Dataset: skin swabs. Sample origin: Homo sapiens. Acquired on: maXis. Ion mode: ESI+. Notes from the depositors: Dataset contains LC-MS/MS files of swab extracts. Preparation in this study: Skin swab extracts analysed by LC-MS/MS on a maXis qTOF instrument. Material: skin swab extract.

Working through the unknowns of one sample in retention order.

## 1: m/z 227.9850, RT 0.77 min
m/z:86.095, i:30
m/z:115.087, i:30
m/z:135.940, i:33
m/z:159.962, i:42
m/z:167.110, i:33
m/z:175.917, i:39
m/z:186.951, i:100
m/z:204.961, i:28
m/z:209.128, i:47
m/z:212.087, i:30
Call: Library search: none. Formula: undetermined.

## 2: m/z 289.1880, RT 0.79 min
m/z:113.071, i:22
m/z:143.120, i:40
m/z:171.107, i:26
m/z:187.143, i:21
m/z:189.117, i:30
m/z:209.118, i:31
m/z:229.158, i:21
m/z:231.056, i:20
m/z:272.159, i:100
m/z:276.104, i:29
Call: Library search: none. Formula candidates: C12H25N4O4+, score 0.16. By mass alone: 143.120 C7H15N2O+, 113.071 C5H9N2O+.

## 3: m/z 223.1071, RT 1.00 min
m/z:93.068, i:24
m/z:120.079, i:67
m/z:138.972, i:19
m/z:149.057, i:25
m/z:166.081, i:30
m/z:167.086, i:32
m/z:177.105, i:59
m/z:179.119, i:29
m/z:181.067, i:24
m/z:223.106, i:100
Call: Ion C11H15N2O3+, likely [M+H]+ of C11H14N2O3; structure open.

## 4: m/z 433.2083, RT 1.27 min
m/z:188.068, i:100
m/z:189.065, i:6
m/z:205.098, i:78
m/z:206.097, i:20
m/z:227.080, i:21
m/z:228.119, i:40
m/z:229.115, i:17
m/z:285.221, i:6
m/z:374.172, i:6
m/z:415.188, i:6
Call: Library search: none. Formula candidates: C21H29N4O6+, score 0.08.

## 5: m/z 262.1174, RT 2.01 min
m/z:87.041, i:20
m/z:104.051, i:35, label:C7H6N+
m/z:132.080, i:41, label:C9H10N+
m/z:145.071, i:28
m/z:159.092, i:16, label:C10H11N2+
m/z:188.070, i:100, label:C11H10NO2+
m/z:205.095, i:35, label:C11H13N2O2+
m/z:216.108, i:22
m/z:253.120, i:18
m/z:262.116, i:79, label:C13H16N3O3+ (precursor)
Call: [M+H]+ of C13H15N3O3; probably Glycyl-tryptophan, NCC(=O)NC(Cc1c[nH]c2ccccc12)C(=O)O or a near isomer.
Possible structures for C13H15N3O3 [M+H]+ (probability): 70% Glycyl-tryptophan, NCC(=O)NC(Cc1c[nH]c2ccccc12)C(=O)O | 30% not listed

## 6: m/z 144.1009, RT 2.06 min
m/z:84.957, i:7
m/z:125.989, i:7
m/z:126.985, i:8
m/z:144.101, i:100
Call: Tentative composition C7H14NO2+.

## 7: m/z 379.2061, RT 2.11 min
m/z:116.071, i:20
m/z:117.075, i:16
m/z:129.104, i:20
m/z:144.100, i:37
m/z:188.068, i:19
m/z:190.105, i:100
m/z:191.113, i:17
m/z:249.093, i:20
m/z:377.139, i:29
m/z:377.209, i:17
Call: Possibly a dimer of the ion at 190.105. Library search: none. Formula: undetermined. By mass alone: 129.104 C6H13N2O+, 116.071 C5H10NO2+.

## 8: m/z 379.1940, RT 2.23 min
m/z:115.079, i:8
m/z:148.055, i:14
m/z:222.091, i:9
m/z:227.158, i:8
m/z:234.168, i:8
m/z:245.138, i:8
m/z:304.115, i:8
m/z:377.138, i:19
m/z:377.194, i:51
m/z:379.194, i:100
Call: Composition C15H32NaO9+; not identified further. This ion alone may not settle the call.

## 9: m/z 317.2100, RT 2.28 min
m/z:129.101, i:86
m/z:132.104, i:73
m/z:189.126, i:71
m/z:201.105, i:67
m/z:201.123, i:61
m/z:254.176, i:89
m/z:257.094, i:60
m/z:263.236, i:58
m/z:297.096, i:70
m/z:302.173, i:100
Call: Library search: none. Formula: undetermined. By mass alone: 132.104 C6H14NO2+.

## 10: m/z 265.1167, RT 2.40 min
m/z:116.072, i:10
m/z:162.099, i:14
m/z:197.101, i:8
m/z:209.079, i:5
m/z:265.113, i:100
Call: Ion C11H18N2NaO4+, likely [M+Na]+ of C11H18N2O4; structure open. Class: Carboxylic acids and derivatives. This ion alone may not settle the call.

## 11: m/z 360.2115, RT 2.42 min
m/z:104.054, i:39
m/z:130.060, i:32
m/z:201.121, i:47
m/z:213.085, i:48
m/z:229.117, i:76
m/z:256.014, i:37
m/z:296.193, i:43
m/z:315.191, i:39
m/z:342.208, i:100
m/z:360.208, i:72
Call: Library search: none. Formula: undetermined. Precursor loses CH3NO to 315.191, CH2O2 + H2O to 296.193.

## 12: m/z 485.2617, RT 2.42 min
m/z:102.059, i:14
m/z:197.123, i:16, label:C5H17N4O4+
m/z:229.142, i:14, label:C12H21O4+
m/z:243.133, i:100, label:C11H19N2O4+
m/z:244.136, i:12
m/z:290.142, i:13
m/z:399.236, i:12
m/z:439.201, i:12
m/z:452.777, i:11
m/z:459.203, i:12
Call: Tentative composition C22H37N4O8+. This ion alone may not settle the call.

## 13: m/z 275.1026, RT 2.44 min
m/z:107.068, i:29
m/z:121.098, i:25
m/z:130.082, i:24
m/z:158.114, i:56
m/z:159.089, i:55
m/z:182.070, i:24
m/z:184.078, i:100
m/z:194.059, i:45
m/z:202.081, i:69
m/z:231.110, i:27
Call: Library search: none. Formula: undetermined. Precursor loses CO2 to 231.110. By mass alone: 107.068 C4H11O3+.

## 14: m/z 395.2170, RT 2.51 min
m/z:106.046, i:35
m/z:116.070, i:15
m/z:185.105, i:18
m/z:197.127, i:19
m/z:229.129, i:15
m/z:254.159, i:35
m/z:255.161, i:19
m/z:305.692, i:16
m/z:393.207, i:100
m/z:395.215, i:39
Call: Tentative composition C21H27N6O2+.

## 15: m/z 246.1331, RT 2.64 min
m/z:125.095, i:4, label:C8H13O+
m/z:171.099, i:13
m/z:182.116, i:18, label:C10H16NO2+
m/z:189.109, i:11
m/z:200.126, i:22, label:C10H18NO3+
m/z:201.128, i:4
m/z:210.111, i:4
m/z:228.121, i:100, label:C11H18NO4+
m/z:229.124, i:14
m/z:246.132, i:17, label:C11H20NO5+ (precursor)
Call: Tentative composition C11H20NO5+. This ion alone may not settle the call.

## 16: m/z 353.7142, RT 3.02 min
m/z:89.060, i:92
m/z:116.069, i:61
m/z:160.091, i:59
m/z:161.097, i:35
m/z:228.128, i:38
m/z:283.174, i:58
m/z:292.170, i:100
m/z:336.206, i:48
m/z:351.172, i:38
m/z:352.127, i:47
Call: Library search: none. Formula: undetermined. By mass alone: 116.069 C5H10NO2+, 89.060 C4H9O2+. Possible markers: 89.060 (polyethylene glycol unit).

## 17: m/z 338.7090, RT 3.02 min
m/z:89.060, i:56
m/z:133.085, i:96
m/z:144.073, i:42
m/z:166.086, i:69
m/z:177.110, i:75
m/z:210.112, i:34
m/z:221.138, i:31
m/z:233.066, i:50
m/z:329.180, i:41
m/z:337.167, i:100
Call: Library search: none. Formula: undetermined. By mass alone: 89.060 C4H9O2+. Possible markers: 89.060 (polyethylene glycol unit).

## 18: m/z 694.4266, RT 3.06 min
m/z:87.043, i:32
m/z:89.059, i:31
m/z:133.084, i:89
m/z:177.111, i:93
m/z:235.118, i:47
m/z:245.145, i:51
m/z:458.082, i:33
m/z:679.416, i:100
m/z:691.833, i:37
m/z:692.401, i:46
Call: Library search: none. Formula: undetermined. By mass alone: 89.059 C4H9O2+, 87.043 C4H7O2+. Possible markers: 89.059 (polyethylene glycol unit).

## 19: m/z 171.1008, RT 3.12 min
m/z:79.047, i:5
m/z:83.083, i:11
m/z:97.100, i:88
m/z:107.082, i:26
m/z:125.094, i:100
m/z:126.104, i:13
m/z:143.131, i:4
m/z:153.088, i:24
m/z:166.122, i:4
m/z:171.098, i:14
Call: Composition C9H15O3+; not identified further. This scan alone may not settle the call.

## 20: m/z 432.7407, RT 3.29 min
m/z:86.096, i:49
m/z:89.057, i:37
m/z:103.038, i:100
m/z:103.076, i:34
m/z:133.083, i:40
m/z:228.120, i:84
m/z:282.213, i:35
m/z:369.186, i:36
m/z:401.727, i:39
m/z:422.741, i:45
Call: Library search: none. Formula: undetermined. By mass alone: 103.038 C4H7O3+, 86.096 C5H12N+. Possible markers: 86.096 (leucine or isoleucine immonium).

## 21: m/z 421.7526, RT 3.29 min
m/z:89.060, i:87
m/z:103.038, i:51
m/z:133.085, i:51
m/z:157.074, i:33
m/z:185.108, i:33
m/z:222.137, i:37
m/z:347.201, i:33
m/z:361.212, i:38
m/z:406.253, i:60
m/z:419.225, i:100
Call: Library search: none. Formula: undetermined. By mass alone: 103.038 C4H7O3+, 89.060 C4H9O2+. Possible markers: 89.060 (polyethylene glycol unit).

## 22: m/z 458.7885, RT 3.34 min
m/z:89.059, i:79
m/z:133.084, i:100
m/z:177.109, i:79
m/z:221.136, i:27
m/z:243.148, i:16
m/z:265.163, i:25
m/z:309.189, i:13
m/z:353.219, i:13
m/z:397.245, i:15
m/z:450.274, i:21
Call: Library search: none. Formula: undetermined. By mass alone: 89.059 C4H9O2+. Possible markers: 89.059 (polyethylene glycol unit).

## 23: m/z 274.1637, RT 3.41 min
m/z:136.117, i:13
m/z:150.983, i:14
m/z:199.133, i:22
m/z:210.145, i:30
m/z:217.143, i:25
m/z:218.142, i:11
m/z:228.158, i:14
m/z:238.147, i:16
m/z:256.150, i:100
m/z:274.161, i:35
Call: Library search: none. Formula: undetermined. Precursor loses CH2O2 to 228.158, CH2O2 + H2O to 210.145, C2H5NO2 to 199.133.

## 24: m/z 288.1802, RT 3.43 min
m/z:86.097, i:18, label:C5H12N+
m/z:104.069, i:15, label:C4H10NO2+
m/z:211.100, i:15
m/z:217.096, i:15
m/z:224.162, i:74, label:C13H22NO2+
m/z:242.177, i:100, label:C13H24NO3+
m/z:251.124, i:17
m/z:270.168, i:45, label:C14H24NO4+
m/z:286.237, i:16
m/z:288.177, i:58
Call: Ion C14H26NO5+, likely [M+H]+ of C14H25NO5; structure open.

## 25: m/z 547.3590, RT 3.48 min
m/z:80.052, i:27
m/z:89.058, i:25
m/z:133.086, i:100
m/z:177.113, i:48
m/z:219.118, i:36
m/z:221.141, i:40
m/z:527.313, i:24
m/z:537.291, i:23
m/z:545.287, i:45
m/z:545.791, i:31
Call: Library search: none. Formula: undetermined. By mass alone: 89.058 C4H9O2+. Possible markers: 89.058 (polyethylene glycol unit).

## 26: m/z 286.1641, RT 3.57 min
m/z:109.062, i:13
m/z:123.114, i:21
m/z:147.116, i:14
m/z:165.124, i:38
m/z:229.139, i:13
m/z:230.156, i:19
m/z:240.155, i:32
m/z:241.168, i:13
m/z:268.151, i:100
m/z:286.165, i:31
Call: Composition C14H24NO5+; not identified further.

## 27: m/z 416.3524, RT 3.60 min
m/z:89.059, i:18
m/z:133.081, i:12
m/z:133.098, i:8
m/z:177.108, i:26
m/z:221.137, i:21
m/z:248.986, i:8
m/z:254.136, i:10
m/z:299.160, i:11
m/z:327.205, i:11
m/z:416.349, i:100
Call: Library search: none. Formula: undetermined. By mass alone: 89.059 C4H9O2+. Possible markers: 89.059 (polyethylene glycol unit).

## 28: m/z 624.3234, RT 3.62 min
m/z:89.059, i:52, label:C4H9O2+
m/z:133.083, i:100
m/z:177.113, i:55, label:C8H17O4+
m/z:193.047, i:22, label:C10H9O4+
m/z:221.138, i:31, label:C10H21O5+
m/z:265.157, i:18, label:C19H21O+
m/z:309.184, i:17, label:C21H25O2+
m/z:607.293, i:27, label:C28H47O14+
m/z:621.888, i:23
m/z:622.026, i:94
Call: Tentative composition C28H50NO14+. This ion alone may not settle the call.

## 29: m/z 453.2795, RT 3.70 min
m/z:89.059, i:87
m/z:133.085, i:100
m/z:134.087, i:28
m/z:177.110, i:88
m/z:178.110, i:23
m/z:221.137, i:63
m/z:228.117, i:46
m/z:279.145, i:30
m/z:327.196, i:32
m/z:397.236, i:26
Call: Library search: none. Formula: undetermined. By mass alone: 89.059 C4H9O2+. Possible markers: 89.059 (polyethylene glycol unit).

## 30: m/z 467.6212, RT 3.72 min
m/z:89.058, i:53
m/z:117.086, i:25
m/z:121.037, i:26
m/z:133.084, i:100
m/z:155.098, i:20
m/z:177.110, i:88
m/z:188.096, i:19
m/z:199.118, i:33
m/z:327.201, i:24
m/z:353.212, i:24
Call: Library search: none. Formula: undetermined.

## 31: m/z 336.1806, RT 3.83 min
m/z:120.079, i:100, label:C8H10N+
m/z:166.082, i:53
m/z:179.083, i:11
m/z:247.164, i:14
m/z:272.161, i:60
m/z:290.174, i:91, label:C17H24NO3+
m/z:293.171, i:15, label:C17H25O4+
m/z:318.168, i:50, label:C18H24NO4+
m/z:319.169, i:25
m/z:336.184, i:16, label:C18H26NO5+ (precursor)
Call: Ion C18H26NO5+, likely [M+H]+ of C18H25NO5; structure open. Class: Carboxylic acids and derivatives.

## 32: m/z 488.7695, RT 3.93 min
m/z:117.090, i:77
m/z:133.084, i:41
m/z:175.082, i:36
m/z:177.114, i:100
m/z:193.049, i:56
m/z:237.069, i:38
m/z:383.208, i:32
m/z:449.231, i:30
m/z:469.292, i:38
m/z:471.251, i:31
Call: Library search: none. Formula: undetermined.

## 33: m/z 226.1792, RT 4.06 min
m/z:79.050, i:11
m/z:101.058, i:13, label:C5H9O2+
m/z:125.098, i:7, label:C8H13O+
m/z:163.139, i:12
m/z:180.173, i:17, label:C12H22N+
m/z:181.154, i:4
m/z:198.184, i:10, label:C12H24NO+
m/z:226.180, i:100, label:C13H24NO2+ (precursor)
Call: Tentative composition C13H24NO2+.
Possible structures for C13H23NO2 [M+H]+ (probability): 12% CCCCC12CCCN1C(COC=O)CC2 | 88% not listed

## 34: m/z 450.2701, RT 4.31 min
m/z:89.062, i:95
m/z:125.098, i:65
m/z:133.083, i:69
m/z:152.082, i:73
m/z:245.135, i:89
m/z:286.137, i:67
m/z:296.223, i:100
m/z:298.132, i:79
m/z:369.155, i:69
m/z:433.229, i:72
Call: Tentative composition C21H40NO9+. The call may need more than this one scan.
